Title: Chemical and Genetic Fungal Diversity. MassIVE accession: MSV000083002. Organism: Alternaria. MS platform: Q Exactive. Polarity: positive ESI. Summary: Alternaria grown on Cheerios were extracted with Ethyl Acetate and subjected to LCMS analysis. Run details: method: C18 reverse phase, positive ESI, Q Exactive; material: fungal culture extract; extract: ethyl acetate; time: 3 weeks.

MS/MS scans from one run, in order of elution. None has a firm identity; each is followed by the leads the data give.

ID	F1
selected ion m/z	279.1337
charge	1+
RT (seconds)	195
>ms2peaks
67.054,600 C5H7+
69.070,529 C5H9+
81.070,903 C6H9+
94.065,434 C6H8N+
95.085,815 C7H11+
98.096,1200 C6H12N+
108.044,701 C6H6NO+
109.101,441 C8H13+
120.044,817 C7H6NO+
136.039,547 C7H6NO2+
148.039,4285 C8H6NO2+
149.071,1650 C8H9N2O+
165.066,709 C8H9N2O2+
168.101,754 C9H14NO2+
177.066,1072 C9H9N2O2+
205.133,10000 C12H17N2O+ (loss of C2H2O3)
206.136,668
215.070,775 C13H11O3+ (loss of CH8N2O)
233.080,483 C13H13O4+ (loss of CH6N2)
233.128,8555 C13H17N2O2+ (loss of CH2O2)
234.131,671
243.064,1982
247.059,454
261.075,679
279.130,665 C14H19N2O4+ (precursor)
Interpretation: Best ion formula, uncertain: C14H19N2O4+.

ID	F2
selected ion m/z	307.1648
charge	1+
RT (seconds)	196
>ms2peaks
76.076,747 C3H10NO+
81.070,921 C6H9+
84.081,489 C5H10N+
116.107,3198 C6H14NO+
123.116,2297 C9H15+
126.091,452 C7H12NO+
136.075,830 C8H10NO+
138.091,3955 C8H12NO+
152.070,2083 C8H10NO2+
159.065,635 C7H11O4+
164.070,10000 C9H10NO2+
165.074,593
170.081,722 C8H12NO3+
182.081,3010 C9H12NO3+
200.146,4602
202.107,1628 C9H16NO4+
216.122,1447 C10H18NO4+ (loss of C6H5N)
247.100,1971
262.057,555
288.195,506
289.151,514
Interpretation: Ion formula C16H23N2O4+; adduct and structure open. A better scan would help confirm this.

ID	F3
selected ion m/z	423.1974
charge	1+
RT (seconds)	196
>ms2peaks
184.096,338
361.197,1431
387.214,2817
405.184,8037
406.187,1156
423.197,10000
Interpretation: Ion C20H32NaO8+, likely [M+Na]+ of C20H32O8; structure open.

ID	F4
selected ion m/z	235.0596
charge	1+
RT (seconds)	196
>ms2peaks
105.070,166 C8H9+
119.085,225 C9H11+
133.101,232
135.080,163 C9H11O+ (loss of C3O4)
147.116,183
151.038,471 C8H7O3+ (loss of C4H4O2)
157.101,243
161.059,168 C10H9O2+ (loss of C2H2O3)
161.096,295
171.116,156
175.075,268
175.111,303
175.147,221
189.090,388
189.126,157
191.070,3794 C11H11O3+ (loss of CO2)
192.073,221
193.049,297 C10H9O4+ (loss of C2H2O)
217.051,210
217.085,1057
217.119,210
217.157,238
235.059,10000 C12H11O5+ (precursor)
Interpretation: Ion C12H11O5+, likely [M+H]+ of C12H10O5; structure open. A better scan would help confirm this.

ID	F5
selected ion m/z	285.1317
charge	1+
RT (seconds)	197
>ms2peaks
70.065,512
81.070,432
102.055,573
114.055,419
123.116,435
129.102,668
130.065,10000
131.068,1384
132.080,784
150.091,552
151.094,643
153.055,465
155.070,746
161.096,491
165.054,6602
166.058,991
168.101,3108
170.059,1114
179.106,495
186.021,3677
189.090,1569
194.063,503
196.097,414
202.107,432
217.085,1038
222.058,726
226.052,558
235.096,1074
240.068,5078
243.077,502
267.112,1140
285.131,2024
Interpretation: Best ion formula, uncertain: C14H21O6+. A better scan would help confirm this. Some main peaks are unassigned, so the spectrum may be mixed.

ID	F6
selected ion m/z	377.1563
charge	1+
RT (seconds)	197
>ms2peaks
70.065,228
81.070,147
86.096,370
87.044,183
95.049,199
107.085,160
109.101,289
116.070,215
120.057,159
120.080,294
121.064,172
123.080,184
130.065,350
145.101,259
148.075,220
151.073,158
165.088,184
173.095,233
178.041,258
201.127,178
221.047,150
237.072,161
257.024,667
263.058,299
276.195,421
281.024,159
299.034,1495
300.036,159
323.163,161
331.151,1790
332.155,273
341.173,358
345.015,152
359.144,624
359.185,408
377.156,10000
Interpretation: Precursor loses CH2O2 to 331.151. Low-mass fragments fit 145.101 C11H13+, 130.065 C9H8N+, 123.080 C8H11O+, 121.064 C8H9O+, 120.080 C8H10N+, 116.070 C5H10NO2+, 109.101 C8H13+, 107.085 C8H11+, 95.049 C6H7O+, 87.044 C4H7O2+, 86.096 C5H12N+, 81.070 C6H9+, 70.065 C4H8N+. Commonly read as 130.065 (indole methylene), 120.080 (phenylalanine immonium), 86.096 (leucine or isoleucine immonium), though other structures fit.

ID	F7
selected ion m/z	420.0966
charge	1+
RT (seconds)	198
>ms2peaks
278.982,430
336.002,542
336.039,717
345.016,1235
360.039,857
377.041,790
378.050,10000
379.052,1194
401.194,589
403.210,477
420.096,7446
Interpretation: Likely iron adduct ion: FeC18H24N2O6+.

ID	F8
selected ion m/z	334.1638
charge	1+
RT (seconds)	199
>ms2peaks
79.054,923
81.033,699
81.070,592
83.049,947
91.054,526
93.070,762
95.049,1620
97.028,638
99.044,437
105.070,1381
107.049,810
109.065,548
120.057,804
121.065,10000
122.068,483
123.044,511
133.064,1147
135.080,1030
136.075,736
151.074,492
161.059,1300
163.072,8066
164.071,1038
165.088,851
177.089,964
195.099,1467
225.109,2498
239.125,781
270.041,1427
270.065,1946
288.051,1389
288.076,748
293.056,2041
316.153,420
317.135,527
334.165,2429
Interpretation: Best ion formula, uncertain: C18H24NO5+.

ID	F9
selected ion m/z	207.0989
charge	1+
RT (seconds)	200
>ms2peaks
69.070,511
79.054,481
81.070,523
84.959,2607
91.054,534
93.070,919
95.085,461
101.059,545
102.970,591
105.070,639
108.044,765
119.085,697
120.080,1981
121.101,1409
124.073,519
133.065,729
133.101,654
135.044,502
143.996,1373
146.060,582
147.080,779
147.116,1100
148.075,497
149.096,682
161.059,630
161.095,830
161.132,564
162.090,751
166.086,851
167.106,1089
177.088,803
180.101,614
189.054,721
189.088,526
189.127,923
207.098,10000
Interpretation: Precursor loses H2O to 189.088, CH2O to 177.088. Low-mass fragments fit 101.059 C5H9O2+, 95.085 C7H11+, 93.070 C7H9+, 81.070 C6H9+, 79.054 C6H7+, 69.070 C5H9+.

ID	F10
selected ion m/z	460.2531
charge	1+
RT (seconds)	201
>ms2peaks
62.060,536 C2H8NO+
81.070,595 C6H9+
84.081,450 C5H10N+
102.091,10000 C5H12NO+
123.117,1643 C9H15+
128.107,459 C7H14NO+
159.065,429 C7H11O4+
378.050,1893
420.096,2151
460.253,2903 C22H38NO9+ (precursor)
Interpretation: Ion C22H38NO9+, likely [M+H]+ of C22H37NO9; structure open. A better scan would help confirm this.
Structure candidates for C22H37NO9 [M+H]+, most likely first: COC(=O)CCC(=O)OCCOC(=O)CCC(=O)OCCN1C(C)(C)CC(O)CC1(C)C (in silico) (0.13); not listed (0.87)

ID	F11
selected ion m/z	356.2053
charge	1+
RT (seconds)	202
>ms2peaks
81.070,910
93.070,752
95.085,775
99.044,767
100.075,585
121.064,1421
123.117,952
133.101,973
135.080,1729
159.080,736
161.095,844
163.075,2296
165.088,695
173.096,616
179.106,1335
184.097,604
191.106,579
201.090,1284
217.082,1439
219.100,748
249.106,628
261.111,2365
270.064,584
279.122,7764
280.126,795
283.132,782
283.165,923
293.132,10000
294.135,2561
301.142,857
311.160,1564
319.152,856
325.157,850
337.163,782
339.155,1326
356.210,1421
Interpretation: Ion formula C18H30NO6+; adduct and structure open. A better scan would help confirm this.

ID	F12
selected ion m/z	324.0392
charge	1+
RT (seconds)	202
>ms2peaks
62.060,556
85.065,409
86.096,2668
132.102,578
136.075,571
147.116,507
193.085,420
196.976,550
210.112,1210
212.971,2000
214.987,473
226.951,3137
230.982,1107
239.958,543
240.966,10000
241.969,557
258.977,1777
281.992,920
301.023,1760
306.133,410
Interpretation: Low-mass fragments fit 136.075 C8H10NO+, 86.096 C5H12N+, 62.060 C2H8NO+. Commonly read as 86.096 (leucine or isoleucine immonium), though other structures fit.

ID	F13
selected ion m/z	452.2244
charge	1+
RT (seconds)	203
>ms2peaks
84.081,6763 C5H10N+
110.096,544 C7H12N+
123.116,2188 C9H15+
163.072,497 C8H12NaO2+
166.159,3696 C11H20N+
298.200,10000 C16H28NO4+
299.204,1107
435.195,453
452.228,2651 C21H35NNaO8+ (precursor)
Interpretation: [M+Na]+ of C21H35NO8; best candidate, uncertain: COC(=O)CCC(=O)OCCN1C(C)(C)CC(OC(=O)CCC(=O)OC)CC1(C)C.
Structure candidates for C21H35NO8 [M+Na]+, most likely first: COC(=O)CCC(=O)OCCN1C(C)(C)CC(OC(=O)CCC(=O)OC)CC1(C)C (0.52); not listed (0.48)

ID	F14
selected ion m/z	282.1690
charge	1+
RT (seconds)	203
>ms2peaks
57.070,2891 C4H9+
69.070,4971 C5H9+
71.085,1973 C5H11+
81.070,3752 C6H9+
83.085,4609 C6H11+
93.070,2450 C7H9+
95.085,4409 C7H11+
97.101,4438 C7H13+
100.039,1886
107.085,3042 C8H11+
109.101,3584 C8H13+
111.080,6348 C7H11O+
121.101,2303
126.055,2257
133.101,3127 C10H13+
135.116,1909 C10H15+
139.075,2866 C8H11O2+
147.116,2052 C11H15+
177.089,2407
178.086,9189 C10H12NO2+
188.055,2500
204.101,4724 C12H14NO2+ (loss of C3H10O2)
220.096,2524 C12H14NO3+ (loss of C3H10O)
222.112,10000 C12H16NO3+ (loss of C3H8O)
223.112,2312
226.951,2408
237.127,2949
238.106,2510 C12H16NO4+ (loss of C3H8)
245.226,1892
250.107,4214
258.091,3723
259.094,4392
260.087,8521
264.124,2300
265.121,2766
282.170,6099 C15H24NO4+ (precursor)
Interpretation: Ion formula C15H24NO4+; adduct and structure open. A better scan would help confirm this.

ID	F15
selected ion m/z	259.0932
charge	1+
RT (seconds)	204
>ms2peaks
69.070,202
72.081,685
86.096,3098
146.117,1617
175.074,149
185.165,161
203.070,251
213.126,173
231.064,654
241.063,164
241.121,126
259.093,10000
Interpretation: Low-mass fragments fit 86.096 C5H12N+, 72.081 C4H10N+, 69.070 C5H9+. Commonly read as 86.096 (leucine or isoleucine immonium), though other structures fit.

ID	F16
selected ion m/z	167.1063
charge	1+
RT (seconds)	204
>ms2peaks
55.054,418 C4H7+
67.054,1228 C5H7+
79.054,5679 C6H7+ (loss of C4H8O2)
81.070,2607 C6H9+ (loss of C4H6O2)
83.049,691 C5H7O+ (loss of C5H8O)
84.959,6479
91.054,488 C7H7+ (loss of C3H8O2)
93.070,5029 C7H9+ (loss of C3H6O2)
95.085,910 C7H11+ (loss of C3H4O2)
97.065,1873 C6H9O+ (loss of C4H6O)
102.970,1841
105.070,732 C8H9+ (loss of C2H6O2)
107.049,593 C7H7O+ (loss of C3H8O)
107.085,3445 C8H11+ (loss of C2H4O2)
111.044,1877 C6H7O2+ (loss of C4H8)
120.981,1055
121.064,911 C8H9O+ (loss of C2H6O)
121.101,10000
122.104,669
123.080,3325 C8H11O+ (loss of C2H4O)
123.116,572 C9H15+ (loss of CO2)
125.059,4985 C7H9O2+ (loss of C3H6)
125.986,422
131.085,937 C10H11+ (loss of 2 H2O)
139.075,926 C8H11O2+ (loss of C2H4)
139.111,585 C9H15O+ (loss of CO)
143.996,789
149.059,4028
149.096,3125 C10H13O+ (loss of H2O)
150.053,458
167.106,5640 C10H15O2+ (precursor)
Interpretation: Ion C10H15O2+, likely [M+H]+ of C10H14O2; structure open.
Structure candidates for C10H14O2 [M+H]+, most likely first: Perillic acid, C=C(C)C1CC=C(C(=O)O)CC1 (0.20); myrtenic acid, CC1(C)C2CC=C(C(=O)O)C1C2 (0.06); not listed (0.74)
